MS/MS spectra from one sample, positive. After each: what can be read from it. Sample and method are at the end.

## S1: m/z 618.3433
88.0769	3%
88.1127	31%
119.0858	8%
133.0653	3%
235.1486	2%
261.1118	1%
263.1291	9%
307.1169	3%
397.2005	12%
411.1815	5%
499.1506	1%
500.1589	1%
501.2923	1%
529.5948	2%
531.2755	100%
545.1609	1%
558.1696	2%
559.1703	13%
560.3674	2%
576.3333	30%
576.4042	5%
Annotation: Ranked ion formulas (unconfirmed): C37H48NO7+, score 0.16. Neutral losses: C2H2O to 576.3333. Fragments with one fitting formula: 119.0858 C9H11+, 88.1127 C5H14N+. It comes off at 2.9 min.

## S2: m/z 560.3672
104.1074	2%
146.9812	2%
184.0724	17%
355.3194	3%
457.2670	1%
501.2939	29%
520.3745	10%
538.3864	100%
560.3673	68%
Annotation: The ion is C27H56NNaO7P+. It comes off at 2.9 min.

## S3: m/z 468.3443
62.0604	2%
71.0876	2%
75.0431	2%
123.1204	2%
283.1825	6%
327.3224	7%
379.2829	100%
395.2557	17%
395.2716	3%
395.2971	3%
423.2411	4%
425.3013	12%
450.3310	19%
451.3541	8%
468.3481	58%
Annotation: Tentatively the lipid LPE O-18:0 (C23H50NO6P, [M+H]+). A better scan would help confirm this. It comes off at 3.0 min.
Assigned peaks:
m/z 395.2557 C19H40O6P+ (loss of C4H11N)
m/z 425.3013 C21H46O6P+ (loss of C2H5N)
m/z 468.3481 C23H51NO6P+ precursor

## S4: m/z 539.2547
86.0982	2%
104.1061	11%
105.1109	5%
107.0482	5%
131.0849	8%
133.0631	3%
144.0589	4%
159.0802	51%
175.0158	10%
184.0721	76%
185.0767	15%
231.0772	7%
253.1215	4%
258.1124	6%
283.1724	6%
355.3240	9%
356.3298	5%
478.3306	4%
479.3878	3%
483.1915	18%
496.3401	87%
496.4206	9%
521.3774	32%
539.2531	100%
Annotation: Neutral losses: C4H8 to 483.1915. Fragments with one fitting formula: 131.0849 C10H11+. It comes off at 3.0 min.

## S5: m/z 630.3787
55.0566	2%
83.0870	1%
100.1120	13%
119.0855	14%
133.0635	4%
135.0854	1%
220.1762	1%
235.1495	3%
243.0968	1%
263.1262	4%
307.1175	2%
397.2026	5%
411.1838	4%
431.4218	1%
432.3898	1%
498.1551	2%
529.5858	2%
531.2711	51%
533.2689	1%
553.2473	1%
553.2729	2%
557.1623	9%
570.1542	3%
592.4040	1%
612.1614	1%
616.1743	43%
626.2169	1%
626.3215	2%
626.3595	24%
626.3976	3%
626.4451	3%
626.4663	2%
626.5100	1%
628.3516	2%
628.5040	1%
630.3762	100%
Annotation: Fragments with one fitting formula: 119.0855 C9H11+, 100.1120 C6H14N+. It comes off at 3.0 min.

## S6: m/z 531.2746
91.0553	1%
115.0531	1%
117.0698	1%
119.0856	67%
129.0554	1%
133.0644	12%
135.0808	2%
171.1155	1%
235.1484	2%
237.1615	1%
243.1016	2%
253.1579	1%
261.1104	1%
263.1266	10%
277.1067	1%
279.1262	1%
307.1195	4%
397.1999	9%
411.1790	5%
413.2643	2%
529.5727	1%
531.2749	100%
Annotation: Best ion formula, uncertain: C33H39O6+. Another ion of the same compound would help confirm this. It comes off at 3.0 min.
Assigned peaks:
m/z 119.0856 C9H11+
m/z 133.0644 C9H9O+
m/z 263.1266 C15H19O4+
m/z 307.1195 C16H19O6+
m/z 397.1999 C24H29O5+ (loss of C9H10O)
m/z 411.1790 C24H27O6+ (loss of C9H12)
m/z 531.2749 C33H39O6+ precursor

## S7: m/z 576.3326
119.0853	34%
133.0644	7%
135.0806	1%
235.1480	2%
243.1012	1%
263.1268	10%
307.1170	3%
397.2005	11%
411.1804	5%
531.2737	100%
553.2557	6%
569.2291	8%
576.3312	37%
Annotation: Ranked ion formulas (unconfirmed): C35H46NO6+, score 0.23. Neutral losses: C2H7N to 531.2737. Fragments with one fitting formula: 119.0853 C9H11+. It comes off at 3.1 min.

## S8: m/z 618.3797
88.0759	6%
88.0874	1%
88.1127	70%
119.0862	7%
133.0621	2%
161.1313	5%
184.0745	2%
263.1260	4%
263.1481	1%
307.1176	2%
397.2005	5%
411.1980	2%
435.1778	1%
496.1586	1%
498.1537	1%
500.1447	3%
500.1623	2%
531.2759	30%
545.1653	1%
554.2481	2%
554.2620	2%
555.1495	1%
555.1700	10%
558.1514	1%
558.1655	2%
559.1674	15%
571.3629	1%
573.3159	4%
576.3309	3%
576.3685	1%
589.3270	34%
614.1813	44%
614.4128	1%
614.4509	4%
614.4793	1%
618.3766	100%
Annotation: Fragments with one fitting formula: 119.0862 C9H11+, 88.1127 C5H14N+, 88.0759 C4H10NO+. It comes off at 3.1 min.

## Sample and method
Species: Mus musculus
Time: 10 months
Treatment: maternal control diet, no BPA
Material: plasma
Dataset: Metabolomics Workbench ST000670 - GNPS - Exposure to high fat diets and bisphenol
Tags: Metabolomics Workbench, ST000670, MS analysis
